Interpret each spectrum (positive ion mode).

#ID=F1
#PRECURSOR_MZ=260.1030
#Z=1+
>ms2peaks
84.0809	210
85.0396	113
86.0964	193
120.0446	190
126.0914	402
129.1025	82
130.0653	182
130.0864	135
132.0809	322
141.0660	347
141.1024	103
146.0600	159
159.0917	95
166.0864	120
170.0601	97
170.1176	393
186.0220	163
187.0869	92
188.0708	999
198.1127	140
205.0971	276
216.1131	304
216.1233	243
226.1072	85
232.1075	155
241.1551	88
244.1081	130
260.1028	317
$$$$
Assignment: Main product ions: 188.0708 C11H10NO2+, 141.0660 C6H9N2O2+. Ion formula probably C13H14N3O3+. (p = 0.78). Retention time: 1.9 min.

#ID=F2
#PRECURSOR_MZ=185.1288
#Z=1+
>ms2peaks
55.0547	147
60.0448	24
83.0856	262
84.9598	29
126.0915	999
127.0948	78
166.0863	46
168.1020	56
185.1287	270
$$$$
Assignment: Assigned ions: 126.0915 C7H12NO+, 83.0856 C6H11+, 55.0547 C4H7+. Likely formula C9H16N2O2 ([M+H]+, ion C9H17N2O2+). (p = 0.77). Retention time: 2.0 min.

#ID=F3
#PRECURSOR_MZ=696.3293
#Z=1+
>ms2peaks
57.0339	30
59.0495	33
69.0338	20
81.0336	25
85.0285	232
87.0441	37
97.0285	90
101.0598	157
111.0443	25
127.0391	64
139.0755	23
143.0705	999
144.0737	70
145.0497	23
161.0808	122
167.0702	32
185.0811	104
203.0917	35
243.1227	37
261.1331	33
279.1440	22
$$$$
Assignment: Ion formula probably C27H54NO19+. (p = 0.67). Retention time: 2.0 min.

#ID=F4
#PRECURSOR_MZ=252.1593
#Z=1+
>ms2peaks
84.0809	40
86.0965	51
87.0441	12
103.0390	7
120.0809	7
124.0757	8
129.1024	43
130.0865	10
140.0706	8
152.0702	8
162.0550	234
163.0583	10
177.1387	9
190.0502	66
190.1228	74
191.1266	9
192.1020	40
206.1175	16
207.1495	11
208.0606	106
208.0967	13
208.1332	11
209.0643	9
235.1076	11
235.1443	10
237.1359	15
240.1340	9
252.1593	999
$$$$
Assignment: Small ions: 129.1024 C6H13N2O+, 86.0965 C5H12N+, 84.0809 C5H10N+. Possible markers: 86.0965 (leucine or isoleucine immonium), 84.0809 (lysine or pipecolate immonium). Retention time: 2.0 min.

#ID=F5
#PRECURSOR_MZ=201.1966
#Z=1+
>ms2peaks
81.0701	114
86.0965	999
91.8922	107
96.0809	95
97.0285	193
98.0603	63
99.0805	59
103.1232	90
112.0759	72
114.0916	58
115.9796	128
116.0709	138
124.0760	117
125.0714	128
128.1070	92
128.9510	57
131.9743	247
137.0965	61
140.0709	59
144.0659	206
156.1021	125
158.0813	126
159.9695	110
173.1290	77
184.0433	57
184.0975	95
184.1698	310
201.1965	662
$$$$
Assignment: Main product ions: 184.1698 C11H22NO+, 86.0965 C5H12N+, 81.0701 C6H9+. Ion formula probably C11H25N2O+. Retention time: 2.2 min.

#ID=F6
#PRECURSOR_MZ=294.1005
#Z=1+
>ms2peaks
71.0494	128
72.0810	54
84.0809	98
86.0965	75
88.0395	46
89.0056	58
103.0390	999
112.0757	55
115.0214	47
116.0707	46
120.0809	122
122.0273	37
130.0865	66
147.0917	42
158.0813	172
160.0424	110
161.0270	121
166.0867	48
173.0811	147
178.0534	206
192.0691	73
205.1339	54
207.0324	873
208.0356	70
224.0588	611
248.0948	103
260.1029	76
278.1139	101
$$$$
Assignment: Fragment formulas: 207.0324 C7H11O5S+, 103.0390 C4H7O3+. Ion formula probably C11H20NO6S+. (p = 0.82). Retention time: 1.9 min.

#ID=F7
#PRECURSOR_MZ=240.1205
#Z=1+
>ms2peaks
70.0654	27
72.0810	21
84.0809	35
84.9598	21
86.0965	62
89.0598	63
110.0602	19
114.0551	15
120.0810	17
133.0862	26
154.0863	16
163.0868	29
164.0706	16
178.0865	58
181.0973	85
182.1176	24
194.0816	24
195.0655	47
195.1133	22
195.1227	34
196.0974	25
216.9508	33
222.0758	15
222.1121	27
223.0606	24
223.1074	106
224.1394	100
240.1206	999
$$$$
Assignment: Ion formula C10H19NNaO4+; adduct and structure open. Another ion of the same compound would help confirm this. Retention time: 2.0 min.

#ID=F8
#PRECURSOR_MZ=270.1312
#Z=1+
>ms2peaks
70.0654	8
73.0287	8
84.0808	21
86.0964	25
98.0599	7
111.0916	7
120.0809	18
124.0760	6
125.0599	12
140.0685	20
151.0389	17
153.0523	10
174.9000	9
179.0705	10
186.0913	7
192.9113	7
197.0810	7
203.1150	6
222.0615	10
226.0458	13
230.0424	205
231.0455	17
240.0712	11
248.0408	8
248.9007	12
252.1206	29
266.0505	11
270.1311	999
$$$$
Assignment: Ion formula C11H21NNaO5+; adduct and structure open. Another ion of the same compound would help confirm this. Retention time: 2.0 min.

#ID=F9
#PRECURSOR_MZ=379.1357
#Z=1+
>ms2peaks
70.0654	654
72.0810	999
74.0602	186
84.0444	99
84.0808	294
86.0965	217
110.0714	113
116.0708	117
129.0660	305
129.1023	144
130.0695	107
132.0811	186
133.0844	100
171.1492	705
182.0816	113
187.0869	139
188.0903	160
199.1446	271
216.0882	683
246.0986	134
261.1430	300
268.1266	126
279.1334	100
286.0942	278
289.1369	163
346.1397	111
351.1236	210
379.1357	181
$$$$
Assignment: Ion formula probably C15H19N6O6+. The call may need more than this one scan. (p = 0.66). Retention time: 2.0 min.
Chance of each structure for C15H18N6O6 [M+H]+: COC(=O)NC(C(=O)O)C(O)Cc1c(C)nc2n(C)c3nc[nH]c3c(=O)n12 (in silico) 0.14; something else 0.86

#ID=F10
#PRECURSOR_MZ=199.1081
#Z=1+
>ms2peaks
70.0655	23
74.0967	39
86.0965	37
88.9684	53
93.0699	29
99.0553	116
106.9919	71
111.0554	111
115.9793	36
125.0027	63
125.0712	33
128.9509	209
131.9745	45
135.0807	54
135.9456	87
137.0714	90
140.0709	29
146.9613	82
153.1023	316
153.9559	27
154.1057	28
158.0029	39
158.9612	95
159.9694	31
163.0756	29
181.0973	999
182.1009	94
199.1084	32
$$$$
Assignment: Ion formula probably C9H15N2O3+. Another ion of the same compound would help confirm this. (p = 0.62). Retention time: 2.2 min.

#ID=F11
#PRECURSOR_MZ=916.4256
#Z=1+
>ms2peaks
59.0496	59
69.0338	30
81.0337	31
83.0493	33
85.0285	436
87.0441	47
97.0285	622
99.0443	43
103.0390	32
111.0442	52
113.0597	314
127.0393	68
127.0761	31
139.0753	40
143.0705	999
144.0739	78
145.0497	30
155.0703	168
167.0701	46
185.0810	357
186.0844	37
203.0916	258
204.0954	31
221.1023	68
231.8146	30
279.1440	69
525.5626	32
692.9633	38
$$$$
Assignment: Small ions: 143.0705 C7H11O3+, 97.0285 C5H5O2+, 85.0285 C4H5O2+. Retention time: 1.8 min.

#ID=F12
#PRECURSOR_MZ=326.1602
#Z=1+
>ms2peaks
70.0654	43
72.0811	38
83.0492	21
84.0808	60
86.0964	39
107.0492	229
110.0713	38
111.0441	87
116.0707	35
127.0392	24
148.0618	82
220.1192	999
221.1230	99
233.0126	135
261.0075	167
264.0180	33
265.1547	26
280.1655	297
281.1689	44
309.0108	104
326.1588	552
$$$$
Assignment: Small ions: 148.0618 C6H6N5+, 111.0441 C6H7O2+, 107.0492 C7H7O+. Retention time: 2.0 min.

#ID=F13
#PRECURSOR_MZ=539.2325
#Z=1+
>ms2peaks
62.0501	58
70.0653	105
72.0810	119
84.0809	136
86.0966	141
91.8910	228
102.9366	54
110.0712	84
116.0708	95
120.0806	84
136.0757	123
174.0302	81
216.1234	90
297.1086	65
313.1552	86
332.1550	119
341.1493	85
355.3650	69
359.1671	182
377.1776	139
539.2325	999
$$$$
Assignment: Small ions: 136.0757 C8H10NO+, 86.0966 C5H12N+, 84.0809 C5H10N+. Possible markers: 136.0757 (tyrosine immonium), 86.0966 (leucine or isoleucine immonium), 84.0809 (lysine or pipecolate immonium). Retention time: 2.0 min.

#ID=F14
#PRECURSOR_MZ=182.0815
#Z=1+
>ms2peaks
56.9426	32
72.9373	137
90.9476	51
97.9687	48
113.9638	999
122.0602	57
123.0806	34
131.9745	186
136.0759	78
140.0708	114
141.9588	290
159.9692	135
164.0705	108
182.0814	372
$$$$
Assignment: Main product ions: 164.0705 C9H10NO2+, 140.0708 C7H10NO2+, 136.0759 C8H10NO+, 122.0602 C7H8NO+. Ion formula probably C9H12NO3+. Some main peaks are unassigned, so the spectrum may be mixed. Retention time: 2.2 min.

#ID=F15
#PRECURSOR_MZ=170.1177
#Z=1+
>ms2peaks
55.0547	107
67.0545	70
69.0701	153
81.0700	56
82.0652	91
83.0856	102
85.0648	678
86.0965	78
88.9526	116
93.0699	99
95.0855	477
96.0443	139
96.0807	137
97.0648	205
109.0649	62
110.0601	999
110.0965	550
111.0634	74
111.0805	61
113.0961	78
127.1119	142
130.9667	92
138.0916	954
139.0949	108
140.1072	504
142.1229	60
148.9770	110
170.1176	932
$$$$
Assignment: Fragments: 138.0916 C8H12NO+, 110.0601 C6H8NO+. Likely formula C9H15NO2 ([M+H]+, ion C9H16NO2+). (p = 0.84). Retention time: 2.2 min.

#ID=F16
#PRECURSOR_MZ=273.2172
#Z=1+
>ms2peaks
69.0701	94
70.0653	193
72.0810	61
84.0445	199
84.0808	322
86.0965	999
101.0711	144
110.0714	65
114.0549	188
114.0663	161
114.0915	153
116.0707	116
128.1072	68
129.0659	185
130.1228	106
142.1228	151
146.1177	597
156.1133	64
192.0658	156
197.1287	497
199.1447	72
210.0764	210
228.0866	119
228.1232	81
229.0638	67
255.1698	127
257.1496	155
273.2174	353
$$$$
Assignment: Ion formula probably C14H29N2O3+. Another ion of the same compound would help confirm this. (p = 0.52). Retention time: 2.2 min.

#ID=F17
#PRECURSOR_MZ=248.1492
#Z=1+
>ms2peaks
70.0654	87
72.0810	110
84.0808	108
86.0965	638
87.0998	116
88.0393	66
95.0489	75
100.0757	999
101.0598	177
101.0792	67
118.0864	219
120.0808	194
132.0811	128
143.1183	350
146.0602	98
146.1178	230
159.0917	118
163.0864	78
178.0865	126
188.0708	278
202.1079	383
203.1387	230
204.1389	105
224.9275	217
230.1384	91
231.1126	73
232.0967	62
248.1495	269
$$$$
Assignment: Fragment formulas: 202.1079 C9H16NO4+, 100.0757 C5H10NO+, 86.0965 C5H12N+. Likely formula C11H21NO5 ([M+H]+, ion C11H22NO5+). (p = 0.81). Retention time: 2.0 min.

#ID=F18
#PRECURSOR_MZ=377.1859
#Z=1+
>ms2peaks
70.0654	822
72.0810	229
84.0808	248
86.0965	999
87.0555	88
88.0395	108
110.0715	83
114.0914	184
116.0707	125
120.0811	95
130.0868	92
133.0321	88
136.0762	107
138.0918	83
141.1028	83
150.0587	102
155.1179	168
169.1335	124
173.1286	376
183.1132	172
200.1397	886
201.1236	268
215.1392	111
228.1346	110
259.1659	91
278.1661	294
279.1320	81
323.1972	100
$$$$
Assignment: Likely formula C15H28N4O5S ([M+H]+, ion C15H29N4O5S+). A better scan would help confirm this. (p = 0.73). Retention time: 2.2 min.

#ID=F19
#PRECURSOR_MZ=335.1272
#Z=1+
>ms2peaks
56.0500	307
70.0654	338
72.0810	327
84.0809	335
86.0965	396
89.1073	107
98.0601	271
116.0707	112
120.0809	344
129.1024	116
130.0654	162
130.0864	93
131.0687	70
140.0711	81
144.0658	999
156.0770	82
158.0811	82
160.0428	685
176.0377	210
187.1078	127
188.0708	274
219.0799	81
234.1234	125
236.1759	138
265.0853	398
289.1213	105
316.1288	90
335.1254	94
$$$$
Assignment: Fragments: 265.0853 C9H17N2O5S+, 160.0428 C6H10NO2S+, 144.0658 C6H10NO3+. Ion formula probably C13H23N2O6S+. (p = 0.57). Retention time: 2.1 min.

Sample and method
Organism or sample type: Homo sapiens
Acquired on: Q Exactive
Preparation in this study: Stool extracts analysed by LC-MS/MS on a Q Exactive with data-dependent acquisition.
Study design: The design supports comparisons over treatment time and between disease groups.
Run details: material: feces; time: week 3; clinical group: Crohn's disease
Data set: Untargeted Metabolomics Samples UCSD
Tags: untargeted metabolomics, LCMS
